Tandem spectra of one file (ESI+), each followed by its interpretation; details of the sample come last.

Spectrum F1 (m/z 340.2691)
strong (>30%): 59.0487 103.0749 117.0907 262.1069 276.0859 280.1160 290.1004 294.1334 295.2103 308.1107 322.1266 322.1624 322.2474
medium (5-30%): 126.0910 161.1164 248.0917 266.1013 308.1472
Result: Neutral losses: C2H7N to 295.2103. Low-mass fragments fit 126.0910 C7H12NO+, 117.0907 C6H13O2+, 103.0749 C5H11O2+, 59.0487 C3H7O+. Eluted at 4.4 min.

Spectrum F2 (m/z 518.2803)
strong (>30%): 103.0384 [C4H7O3+] 117.0541 [C5H9O3+]
medium (5-30%): 131.0706 [C6H11O3+] 147.0651 [C6H11O4+] 161.0810 [C7H13O4+] 486.1842
weak (<5%): 89.0592 [C4H9O2+] 128.8542 447.0225
Result: [M+NH4]+ of C21H40O13; best candidate, uncertain: COC(=O)COCCOCCOCCOCCOCCOCCOCCOCCOCC(=O)O. Class: Carboxylic acids and derivatives. Eluted at 4.4 min.
Chance of each structure for C21H40O13 [M+NH4]+: COC(=O)COCCOCCOCCOCCOCCOCCOCCOCCOCC(=O)O, p=0.63 | something else, p=0.37

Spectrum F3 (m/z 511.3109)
strong (>30%): 167.0697 [C9H11O3+]
medium (5-30%): 59.0494 [C3H7O+] 81.0329 [C5H5O+] 87.0443 [C4H7O2+] 101.0595 [C5H9O2+] 109.0283 [C6H5O2+] 112.0460 117.0906 [C6H13O2+] 127.0390 [C6H7O3+] 139.0750 [C8H11O2+] 143.0706 [C7H11O3+] 185.0815 201.1112 [C10H17O4+] 225.1123 [C12H17O4+] 243.1234 259.1532 [C13H23O5+] 301.1645 392.3190
Result: C24H47O11+; most likely C24H46O11 as [M+H]+. No structure assigned. Eluted at 4.5 min.

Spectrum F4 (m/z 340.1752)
strong (>30%): 262.1430 [C15H20NO3+ loss of C2H6O3] 294.1689 [C16H24NO4+ loss of CH2O2] 308.1106 340.1731 [precursor]
medium (5-30%): 126.0906 [C7H12NO+] 175.1111 [C12H15O+] 202.1219 [C13H16NO+] 203.1062 [C13H15O2+] 207.1370 [C13H19O2+] 212.0910 [C10H14NO4+] 230.1168 [C14H16NO2+] 234.1481 [C14H20NO2+] 253.0693 [C12H13O6+ loss of C5H13N] 280.1183 280.1534 [C15H22NO4+ loss of C2H4O2] 308.1470 322.1273 322.2477
Result: C17H26NO6+; most likely C17H25NO6 as [M+H]+. No structure assigned. Eluted at 4.5 min.

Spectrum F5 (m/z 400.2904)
strong (>30%): 117.0542 [C5H9O3+] 400.2848 [precursor]
medium (5-30%): 131.0692 [C6H11O3+] 368.1264
Result: Tentative composition C18H42NO8+. Another ion of the same compound would help confirm this. Eluted at 4.6 min.

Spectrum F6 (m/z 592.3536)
strong (>30%): 89.0593 [C4H9O2+ (piece *CCOCCO)] 117.0543 [C5H9O3+] 133.0856 [C6H13O3+ (piece *CCOCCOCCO)]
medium (5-30%): 87.0437 [C4H7O2+] 161.0805 [C7H13O4+] 177.1122 [C8H17O4+ (piece *CCOCCOCCOCCO)]
weak (<5%): 59.0489 [C3H7O+] 131.0704 [C6H11O3+]
Result: Likely COC(=O)COCCOCCOCCOCCOCCOCCOCCOCCOCCOCCOCCO (C25H50O14, [M+NH4]+). Class: Carboxylic acids and derivatives. Eluted at 4.6 min.
Chance of each structure for C25H50O14 [M+NH4]+: COC(=O)COCCOCCOCCOCCOCCOCCOCCOCCOCCOCCOCCO, p=0.73 | something else, p=0.27

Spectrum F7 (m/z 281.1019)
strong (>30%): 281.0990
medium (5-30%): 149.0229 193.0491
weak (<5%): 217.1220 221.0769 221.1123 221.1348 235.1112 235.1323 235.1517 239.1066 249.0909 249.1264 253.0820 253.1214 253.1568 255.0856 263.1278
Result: Formula candidates: C14H17O6+ (score 0.60, explains 37%). The first would be C14H16O6 as [M+H]+. Assuming C14H17O6+: fragment formulas: 255.0856 C12H15O6+, 193.0491 C10H9O4+, 149.0229 C8H5O3+. Eluted at 4.7 min.

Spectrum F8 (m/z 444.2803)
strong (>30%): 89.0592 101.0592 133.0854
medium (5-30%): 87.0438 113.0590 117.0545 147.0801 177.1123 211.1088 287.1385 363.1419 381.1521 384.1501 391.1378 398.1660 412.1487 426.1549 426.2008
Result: Formula candidates: C19H42NO10+ (score 0.54, explains 51%). Assuming C19H42NO10+: fragments: 177.1123 C8H17O4+, 147.0801 C10H11O+, 133.0854 C6H13O3+, 117.0545 C5H9O3+, 113.0590 C6H9O2+, 101.0592 C5H9O2+, 89.0592 C4H9O2+, 87.0438 C4H7O2+. Eluted at 4.7 min.

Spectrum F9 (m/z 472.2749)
strong (>30%): 117.0541 [C5H9O3+]
medium (5-30%): 161.0802 [C7H13O4+]
Result: C20H42NO11+; most likely C20H38O11 as [M+NH4]+. No structure assigned. Eluted at 4.7 min.
Chance of each structure for C20H38O11 [M+NH4]+: CCOC(=O)CCOCCOCCOCCOCCOCCOCCOCC(=O)OC, p=0.39 | COC(=O)CCOCCOCCOCCOCCOCCOCCOCCC(=O)OC, p=0.03 | something else, p=0.58

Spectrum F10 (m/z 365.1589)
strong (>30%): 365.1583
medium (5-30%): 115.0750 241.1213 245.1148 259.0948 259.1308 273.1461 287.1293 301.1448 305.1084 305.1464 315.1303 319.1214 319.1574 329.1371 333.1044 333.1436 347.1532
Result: Ion formula C19H25O7+; adduct and structure open. A better scan would help confirm this. Eluted at 4.7 min.

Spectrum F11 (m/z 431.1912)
strong (>30%): 281.1009 [C14H17O6+] 325.1271 [C16H21O7+]
medium (5-30%): 193.0490 [C10H9O4+] 353.1393 371.1564 385.1333 387.1434 399.1528 403.1851 413.1629
weak (<5%): 357.1363 369.1696
Result: Tentatively O=C(OCCOCCOCCO)c1ccc(C(=O)OCCOCCOCCO)cc1 or a related isomer (C20H30O10, [M+H]+). Class: Benzene and substituted derivatives. Eluted at 5.0 min.
Chance of each structure for C20H30O10 [M+H]+: O=C(OCCOCCOCCO)c1ccc(C(=O)OCCOCCOCCO)cc1, p=0.41 | O=C(OCCOCCOCCO)c1cccc(C(=O)OCCOCCOCCO)c1 (in silico), p=0.04 | something else, p=0.55

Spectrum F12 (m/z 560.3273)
strong (>30%): 117.0541 [C5H9O3+]
medium (5-30%): 89.0597 [C4H9O2+] 101.0598 [C5H9O2+] 103.0755 [C5H11O2+] 133.0854 [C6H13O3+] 159.1014 [C8H15O3+] 161.0811 [C7H13O4+] 198.9468 214.9459
weak (<5%): 93.0697 [C7H9+] 135.9472 179.1270 [C8H19O4+] 207.1488 220.0591 [C11H10NO4+] 247.8075 291.1081 419.3475 542.2017
Result: C24H50NO13+; most likely C24H46O13 as [M+NH4]+. No structure assigned. A better scan would help confirm this. Eluted at 5.1 min.
Chance of each structure for C24H46O13 [M+NH4]+: CCOC(=O)CCOCCOCCOCCOCCOCCOCCOCCOCCOCC(=O)OC, p=0.09 | COC(=O)CCCOCCOCCOCCOCCOCCOCCOCCOCCOCC(=O)OC (in silico), p=0.04 | COC(=O)COCCOCCOCCOCCOCCOCCOCCOCCOCCOCC(C)=O (in silico), p=0.03 | something else, p=0.84

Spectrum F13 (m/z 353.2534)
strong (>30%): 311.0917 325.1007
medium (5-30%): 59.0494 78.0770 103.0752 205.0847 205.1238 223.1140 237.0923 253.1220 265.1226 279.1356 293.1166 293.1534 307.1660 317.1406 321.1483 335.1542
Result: Ion formula C17H37O7+; adduct and structure open. A better scan would help confirm this. Eluted at 5.1 min.

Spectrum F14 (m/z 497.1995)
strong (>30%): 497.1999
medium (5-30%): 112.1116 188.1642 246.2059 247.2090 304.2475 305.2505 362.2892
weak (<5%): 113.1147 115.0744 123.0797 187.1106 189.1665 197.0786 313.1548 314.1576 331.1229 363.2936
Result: Low-mass fragments fit 123.0797 C8H11O+, 112.1116 C7H14N+. Eluted at 5.2 min.

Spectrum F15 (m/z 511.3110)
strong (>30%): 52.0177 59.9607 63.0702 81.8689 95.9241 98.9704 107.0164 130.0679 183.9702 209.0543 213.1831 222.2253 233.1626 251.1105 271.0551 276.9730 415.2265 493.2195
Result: Tentative composition C24H47O11+. Another ion of the same compound would help confirm this. Eluted at 5.3 min.

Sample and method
Source given for the study: environmental samples
Mass spectrometer: LTQ Orbitrap Elite
Latitude and longitude as deposited: 32.54 N, 117.13 W
Setting: surf zone
Site: Border Field
Method: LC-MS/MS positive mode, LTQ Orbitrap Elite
Extract: PPL solid-phase extraction
Material: seawater or river water
Study: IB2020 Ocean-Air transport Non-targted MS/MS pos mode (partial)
